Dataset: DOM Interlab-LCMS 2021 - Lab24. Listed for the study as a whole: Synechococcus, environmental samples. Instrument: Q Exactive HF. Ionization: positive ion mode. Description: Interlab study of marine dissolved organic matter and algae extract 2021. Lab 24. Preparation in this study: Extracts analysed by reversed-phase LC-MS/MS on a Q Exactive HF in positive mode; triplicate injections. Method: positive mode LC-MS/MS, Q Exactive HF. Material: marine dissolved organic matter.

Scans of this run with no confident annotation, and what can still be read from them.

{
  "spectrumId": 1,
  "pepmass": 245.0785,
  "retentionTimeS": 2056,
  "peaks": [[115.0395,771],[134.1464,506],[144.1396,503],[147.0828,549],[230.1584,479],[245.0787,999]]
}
Ion formula C12H14NaO4+; adduct and structure open. Another ion of the same compound would help confirm this.

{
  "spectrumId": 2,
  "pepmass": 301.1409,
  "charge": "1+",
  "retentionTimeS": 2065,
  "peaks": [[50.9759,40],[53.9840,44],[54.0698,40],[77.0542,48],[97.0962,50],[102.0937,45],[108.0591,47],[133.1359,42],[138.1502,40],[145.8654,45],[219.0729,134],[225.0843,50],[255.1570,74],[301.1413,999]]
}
Ion formula C16H22NaO4+; adduct and structure open. Another ion of the same compound would help confirm this.

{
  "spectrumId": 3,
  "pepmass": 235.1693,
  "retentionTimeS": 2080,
  "peaks": [[57.0702,36,"C4H9+"],[60.0326,34],[65.9816,29],[70.0751,26],[101.0599,115,"C5H9O2+"],[161.0801,33],[163.0034,35],[179.1065,151,"C11H15O2+ (loss of C4H8)"],[217.1949,36],[218.1107,34],[235.1693,999,"C15H23O2+ precursor"]]
}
Ion C15H23O2+, likely [M+H]+ of C15H22O2; structure open. A better scan would help confirm this. Estimated probability 0.79.
Candidates for C15H22O2 [M+H]+, with the chance of each: 0.24 3,5-Ditert-butyl-4-hydroxybenzaldehyde, CC(C)(C)c1cc(C=O)cc(C(C)(C)C)c1O; 0.03 butyl 4-tert-butylbenzoate, CCCCOC(=O)c1ccc(C(C)(C)C)cc1; 0.73 none of these

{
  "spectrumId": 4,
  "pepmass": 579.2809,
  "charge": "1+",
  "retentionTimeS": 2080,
  "peaks": [[55.0420,46],[86.9039,59],[110.0812,48],[192.0508,49],[219.0259,134],[230.9930,70],[304.1704,75],[325.0310,47],[347.3395,60],[351.3944,46],[353.2662,999,"C19H38NaO4+"],[369.6702,56],[518.3869,57],[579.2816,295,"C25H48NaO11S+ precursor"]]
}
A weak lead: SQMG 16:0, C25H48O11S, [M+Na]+. Another ion of the same compound would help confirm this. Estimated probability 0.54.

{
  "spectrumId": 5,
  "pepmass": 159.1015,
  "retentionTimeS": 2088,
  "peaks": [[57.0338,488,"C3H5O+"],[81.0700,445,"C6H9+ (loss of C2H6O3)"],[89.0599,264,"C4H9O2+ (loss of C4H6O)"],[95.0856,926,"C7H11+ (loss of CH2O2 + H2O)"],[99.0806,300,"C6H11O+ (loss of C2H4O2)"],[113.0962,380,"C7H13O+ (loss of CH2O2)"],[117.0546,200,"C5H9O3+ (loss of C3H6)"],[117.9596,788],[123.0805,196,"C8H11O+ (loss of 2 H2O)"],[134.9726,222],[135.9567,210],[135.9704,999],[141.0911,451,"C8H13O2+ (loss of H2O)"],[153.9672,611]]
}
Ion C8H15O3+, likely [M+H]+ of C8H14O3; structure open. Estimated probability 0.98.

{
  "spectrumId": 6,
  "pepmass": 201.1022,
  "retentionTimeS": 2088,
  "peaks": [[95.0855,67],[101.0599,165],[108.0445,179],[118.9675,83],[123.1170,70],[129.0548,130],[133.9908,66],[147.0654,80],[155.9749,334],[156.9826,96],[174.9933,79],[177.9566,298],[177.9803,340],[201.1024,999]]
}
By mass alone: 123.1170 C9H15+, 108.0445 C6H6NO+, 95.0855 C7H11+. No formula scored well. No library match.

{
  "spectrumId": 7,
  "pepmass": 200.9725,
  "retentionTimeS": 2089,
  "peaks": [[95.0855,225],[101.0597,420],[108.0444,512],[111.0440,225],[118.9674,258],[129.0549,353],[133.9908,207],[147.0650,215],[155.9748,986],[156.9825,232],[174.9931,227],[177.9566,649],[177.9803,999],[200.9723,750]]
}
Mass differences fit CO2 to 156.9825. No formula scored well. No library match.

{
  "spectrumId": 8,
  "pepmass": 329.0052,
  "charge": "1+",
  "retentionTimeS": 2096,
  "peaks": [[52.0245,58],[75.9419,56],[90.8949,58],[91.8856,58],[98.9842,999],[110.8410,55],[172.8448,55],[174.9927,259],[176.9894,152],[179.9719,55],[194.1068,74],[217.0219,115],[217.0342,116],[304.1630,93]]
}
Ion formula probably C9H19Cl3O4P+. The selected precursor is its M+2 isotope peak. Estimated probability 0.78.

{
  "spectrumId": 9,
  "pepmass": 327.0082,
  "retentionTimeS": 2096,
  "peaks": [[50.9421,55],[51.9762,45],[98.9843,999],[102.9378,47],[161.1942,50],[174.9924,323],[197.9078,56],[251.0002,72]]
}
Ion formula probably C9H19Cl3O4P+. Estimated probability 0.80.
Candidates for C9H18Cl3O4P [M+H]+, with the chance of each: 0.19 Tris(2-chloropropyl) phosphate, CC(Cl)COP(=O)(OCC(C)Cl)OCC(C)Cl; 0.17 Tris(1-chloro-2-propyl)phosphate, CC(CCl)OP(=O)(OC(C)CCl)OC(C)CCl; 0.06 bis(1-chloropropan-2-yl) 2-chloropropyl phosphate, CC(Cl)COP(=O)(OC(C)CCl)OC(C)CCl; 0.04 1-chloropropan-2-yl bis(2-chloropropyl) phosphate, CC(Cl)COP(=O)(OCC(C)Cl)OC(C)CCl; 0.04 Tris(3-chloropropyl) phosphate, O=P(OCCCCl)(OCCCCl)OCCCCl; 0.50 none of these

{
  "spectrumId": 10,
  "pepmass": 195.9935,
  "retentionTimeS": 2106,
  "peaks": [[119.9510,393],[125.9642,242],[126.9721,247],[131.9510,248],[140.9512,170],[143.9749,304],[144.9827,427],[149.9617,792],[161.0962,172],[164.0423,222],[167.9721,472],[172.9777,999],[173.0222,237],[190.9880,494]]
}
Reads as inorganic or metal-containing ion. Estimated probability 0.80.

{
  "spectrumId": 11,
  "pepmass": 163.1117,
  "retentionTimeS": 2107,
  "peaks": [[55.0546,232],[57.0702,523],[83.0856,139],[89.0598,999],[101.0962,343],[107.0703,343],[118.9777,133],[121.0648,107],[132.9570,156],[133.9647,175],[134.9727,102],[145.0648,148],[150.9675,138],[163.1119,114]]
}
Ion formula C11H15O+; adduct and structure open. Another ion of the same compound would help confirm this. Much of the strong signal is not assigned to this ion.

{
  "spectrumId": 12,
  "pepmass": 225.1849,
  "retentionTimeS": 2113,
  "peaks": [[57.0701,226,"C4H9+"],[81.0699,120,"C6H9+"],[105.0335,148],[105.0700,196,"C8H9+"],[109.0649,118,"C7H9O+"],[109.1013,206,"C8H13+"],[119.0492,201],[121.0649,175,"C8H9O+"],[123.1169,107,"C9H15+"],[127.1118,149,"C8H15O+ (loss of C6H10O)"],[149.0963,225],[155.0704,284],[207.1743,108,"C14H23O+ (loss of H2O)"],[225.1851,999,"C14H25O2+ precursor"]]
}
Ion formula C14H25O2+; adduct and structure open. Estimated probability 0.96.

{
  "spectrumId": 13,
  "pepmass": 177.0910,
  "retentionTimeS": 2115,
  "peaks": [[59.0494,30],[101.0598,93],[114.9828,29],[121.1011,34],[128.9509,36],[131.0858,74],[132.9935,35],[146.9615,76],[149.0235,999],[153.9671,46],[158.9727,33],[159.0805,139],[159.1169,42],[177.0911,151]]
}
Ion formula C11H13O2+; adduct and structure open. Much of the strong signal is not assigned to this ion.

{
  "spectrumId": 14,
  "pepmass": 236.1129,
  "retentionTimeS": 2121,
  "peaks": [[59.0492,76,"C3H7O+"],[78.0698,67],[83.0079,59],[100.0619,53],[101.0596,74,"C5H9O2+"],[101.8870,55],[143.0004,56],[147.0076,64],[150.0957,69],[156.1314,67],[159.0654,999,"C7H11O4+ (loss of C2H7NO2)"],[165.1630,62],[180.1101,167],[204.0127,70]]
}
Ion formula C9H18NO6+; adduct and structure open. A better scan would help confirm this. Estimated probability 0.97.
Candidates for C9H14O6 [M+NH4]+, with the chance of each: 0.47 triacetin, CC(=O)OCC(COC(C)=O)OC(C)=O; 0.53 none of these

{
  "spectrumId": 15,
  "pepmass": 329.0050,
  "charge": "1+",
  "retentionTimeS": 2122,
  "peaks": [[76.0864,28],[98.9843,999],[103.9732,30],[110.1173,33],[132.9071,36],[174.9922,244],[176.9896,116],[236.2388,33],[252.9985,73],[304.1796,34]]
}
Ion formula probably C9H19Cl3O4P+. The selected precursor is its M+2 isotope peak. Estimated probability 0.69.

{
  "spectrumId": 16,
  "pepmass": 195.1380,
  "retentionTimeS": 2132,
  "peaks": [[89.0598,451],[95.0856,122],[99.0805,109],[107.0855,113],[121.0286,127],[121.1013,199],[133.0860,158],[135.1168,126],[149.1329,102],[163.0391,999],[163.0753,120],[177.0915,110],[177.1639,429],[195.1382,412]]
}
Ion C12H19O2+, likely [M+H]+ of C12H18O2; structure open.

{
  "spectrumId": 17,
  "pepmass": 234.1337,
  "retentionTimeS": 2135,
  "peaks": [[95.0171,36],[111.0441,119,"C6H7O2+"],[111.1169,95,"C8H15+"],[122.0598,34],[155.0703,167,"C8H11O3+ (loss of C2H9NO2)"],[173.0811,415,"C8H13O4+ (loss of C2H7NO)"],[217.1071,999,"C10H17O5+ (loss of NH3)"]]
}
Likely Lactone G (AA-DEG), O=C1CCCCC(=O)OCCOCCO1 or a close isomer (C10H16O5, [M+NH4]+). Estimated probability 0.81.
Candidates for C10H16O5 [M+NH4]+, with the chance of each: 0.42 Lactone G (AA-DEG), O=C1CCCCC(=O)OCCOCCO1; 0.58 none of these

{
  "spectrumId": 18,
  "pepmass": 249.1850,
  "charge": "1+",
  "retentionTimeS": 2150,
  "peaks": [[57.0703,234,"C4H9+"],[59.0494,999,"C3H7O+"],[71.0856,125,"C5H11+"],[93.0701,182,"C7H9+"],[123.0441,189,"C7H7O2+"],[137.0597,522,"C8H9O2+"],[150.0681,130,"C9H10O2+•"],[157.1011,215],[161.0961,650,"C11H13O+ (loss of C5H12O)"],[193.1226,141,"C12H17O2+ (loss of C4H8)"],[195.0800,115],[221.0966,207],[223.1123,170],[249.1851,488,"C16H25O2+ precursor"]]
}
Ion C16H25O2+, likely [M+H]+ of C16H24O2; structure open. Estimated probability 0.85.

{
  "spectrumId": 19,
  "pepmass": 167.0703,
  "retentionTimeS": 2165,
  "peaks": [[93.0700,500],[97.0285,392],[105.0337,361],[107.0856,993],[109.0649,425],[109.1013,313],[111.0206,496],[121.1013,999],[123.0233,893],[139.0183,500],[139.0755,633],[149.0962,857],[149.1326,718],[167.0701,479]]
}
Ion C9H11O3+, likely [M+H]+ of C9H10O3; structure open.

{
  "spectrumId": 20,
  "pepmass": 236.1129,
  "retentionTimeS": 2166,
  "peaks": [[51.9162,88],[57.0702,84,"C4H9+"],[62.0514,70],[75.0746,77],[100.8532,67],[101.0597,150,"C5H9O2+"],[159.0652,999,"C7H11O4+ (loss of C2H7NO2)"],[159.1369,78],[180.1101,170],[190.0047,202],[213.0200,296],[214.1234,84],[218.1980,135],[218.9944,141]]
}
[M+NH4]+ of C9H14O6; best candidate, uncertain: triacetin, CC(=O)OCC(COC(C)=O)OC(C)=O. This spectrum alone may not be enough to confirm it. Estimated probability 0.54.
Candidates for C9H14O6 [M+NH4]+, with the chance of each: 0.54 triacetin, CC(=O)OCC(COC(C)=O)OC(C)=O; 0.06 1,1-diacetyloxypropan-2-yl acetate, CC(=O)OC(C)C(OC(C)=O)OC(C)=O; 0.40 none of these

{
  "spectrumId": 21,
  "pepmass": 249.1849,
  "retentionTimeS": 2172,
  "peaks": [[57.0701,228,"C4H9+"],[59.0494,999,"C3H7O+"],[71.0856,244,"C5H11+"],[93.0698,325,"C7H9+"],[115.1117,187,"C7H15O+"],[123.0441,143,"C7H7O2+"],[137.0599,613,"C8H9O2+"],[150.0680,127,"C9H10O2+•"],[157.1014,162],[161.0962,786,"C11H13O+ (loss of C5H12O)"],[193.1223,111,"C12H17O2+ (loss of C4H8)"],[221.0959,141],[223.1122,211],[249.1845,535,"C16H25O2+ precursor"]]
}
Ion C16H25O2+, likely [M+H]+ of C16H24O2; structure open. Estimated probability 0.86.

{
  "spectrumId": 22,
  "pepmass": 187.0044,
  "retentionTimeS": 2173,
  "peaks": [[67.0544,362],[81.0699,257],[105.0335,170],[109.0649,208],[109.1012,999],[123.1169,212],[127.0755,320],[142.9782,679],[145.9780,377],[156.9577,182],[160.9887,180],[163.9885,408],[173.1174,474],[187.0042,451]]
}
By mass alone: 67.0544 C5H7+. No formula scored well. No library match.

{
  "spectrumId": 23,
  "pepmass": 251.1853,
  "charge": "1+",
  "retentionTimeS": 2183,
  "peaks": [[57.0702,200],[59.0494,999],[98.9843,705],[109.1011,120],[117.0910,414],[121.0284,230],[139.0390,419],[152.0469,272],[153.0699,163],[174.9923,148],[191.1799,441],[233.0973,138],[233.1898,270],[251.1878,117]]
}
[M+H]+ of C12H26O5; a weak lead is Tetrapropylene glycol, CC(O)COC(C)COC(C)COC(C)CO or something close to it.

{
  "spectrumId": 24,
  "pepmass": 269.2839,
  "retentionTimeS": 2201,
  "peaks": [[57.0703,363,"C4H9+"],[69.0700,479,"C5H9+"],[71.0855,301,"C5H11+"],[83.0855,673,"C6H11+"],[85.1012,198,"C6H13+"],[95.0853,161,"C7H11+"],[97.1012,381,"C7H13+"],[111.1168,441,"C8H15+"],[125.1326,268,"C9H17+"],[135.1168,201],[137.1326,259,"C10H17+"],[149.1322,191],[218.7639,309],[246.0665,999]]
}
Ion C18H37O+, likely [M+H]+ of C18H36O; structure open. Estimated probability 0.76.

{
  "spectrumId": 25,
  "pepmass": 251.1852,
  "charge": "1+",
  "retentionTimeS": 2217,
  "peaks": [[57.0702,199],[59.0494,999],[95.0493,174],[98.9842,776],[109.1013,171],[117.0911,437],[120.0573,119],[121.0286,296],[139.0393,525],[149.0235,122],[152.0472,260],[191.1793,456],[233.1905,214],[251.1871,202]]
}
[M+H]+ of C12H26O5; a weak lead is Tetrapropylene glycol, CC(O)COC(C)COC(C)COC(C)CO or something close to it.

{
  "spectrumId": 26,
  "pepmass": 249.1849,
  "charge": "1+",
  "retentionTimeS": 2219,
  "peaks": [[57.0702,216,"C4H9+"],[59.0494,999,"C3H7O+"],[71.0856,100,"C5H11+"],[93.0699,335,"C7H9+"],[105.0337,91,"C7H5O+"],[123.0441,168,"C7H7O2+"],[137.0599,572,"C8H9O2+"],[150.0677,143,"C9H10O2+•"],[157.1018,116],[161.0962,487,"C11H13O+ (loss of C5H12O)"],[191.0495,92],[221.0965,302],[223.1119,127],[249.1846,470,"C16H25O2+ precursor"]]
}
Ion C16H25O2+, likely [M+H]+ of C16H24O2; structure open. Estimated probability 0.86.

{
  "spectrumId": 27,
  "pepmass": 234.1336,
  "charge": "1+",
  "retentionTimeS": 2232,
  "peaks": [[54.0038,52],[57.0702,96,"C4H9+"],[98.0274,72],[100.1316,70],[101.0598,83,"C5H9O2+"],[159.0653,999,"C7H11O4+ (loss of C3H9NO)"],[179.1065,100],[180.1102,185],[213.0201,154],[218.1991,106],[229.1075,85]]
}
Ion C10H20NO5+, likely [M+NH4]+ of C10H16O5; structure open. Estimated probability 0.88.
Candidates for C10H16O5 [M+NH4]+, with the chance of each: 0.16 (2-acetyloxy-3-prop-2-enoxypropyl) acetate, C=CCOCC(COC(C)=O)OC(C)=O; 0.84 none of these

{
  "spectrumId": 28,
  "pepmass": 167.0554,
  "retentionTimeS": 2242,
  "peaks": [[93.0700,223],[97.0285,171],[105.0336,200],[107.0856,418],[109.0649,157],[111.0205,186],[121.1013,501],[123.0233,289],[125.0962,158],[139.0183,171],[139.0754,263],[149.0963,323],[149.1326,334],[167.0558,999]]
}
No formula scored well. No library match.

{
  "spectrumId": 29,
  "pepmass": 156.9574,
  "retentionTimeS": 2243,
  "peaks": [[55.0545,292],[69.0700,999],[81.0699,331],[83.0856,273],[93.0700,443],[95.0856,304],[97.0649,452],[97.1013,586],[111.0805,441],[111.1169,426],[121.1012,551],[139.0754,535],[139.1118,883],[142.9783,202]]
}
No formula scored well. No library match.

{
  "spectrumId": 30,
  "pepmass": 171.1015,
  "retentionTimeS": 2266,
  "peaks": [[69.0700,999,"C5H9+"],[83.0856,526,"C6H11+ (loss of C3H4O3)"],[93.0700,298,"C7H9+ (loss of C2H6O3)"],[107.0856,420,"C8H11+ (loss of CH2O2 + H2O)"],[111.0805,383,"C7H11O+ (loss of C2H4O2)"],[125.0962,692,"C8H13O+ (loss of CH2O2)"],[125.1326,455],[135.1169,413],[141.9705,732],[142.9783,711],[147.9572,394],[153.0911,602,"C9H13O2+ (loss of H2O)"],[153.1274,482],[171.1010,256,"C9H15O3+ precursor"]]
}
Ion C9H15O3+, likely [M+H]+ of C9H14O3; structure open. Estimated probability 0.89.

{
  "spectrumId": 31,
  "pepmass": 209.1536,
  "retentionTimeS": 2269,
  "peaks": [[93.0699,119,"C7H9+"],[95.0855,147,"C7H11+"],[107.0855,135,"C8H11+"],[109.1012,156,"C8H13+"],[113.0961,105,"C7H13O+ (loss of C6H8O)"],[125.0961,111,"C8H13O+ (loss of C5H8O)"],[135.1170,189,"C10H15+ (loss of C3H6O2)"],[149.0962,114,"C10H13O+ (loss of C3H8O)"],[149.1326,146,"C11H17+ (loss of C2H4O2)"],[153.0908,197,"C9H13O2+ (loss of C4H8)"],[153.1275,172,"C10H17O+ (loss of C3H4O)"],[191.1431,105,"C13H19O+ (loss of H2O)"],[191.1793,290],[209.1537,999,"C13H21O2+ precursor"]]
}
Ion formula C13H21O2+; adduct and structure open. Estimated probability 1.00.
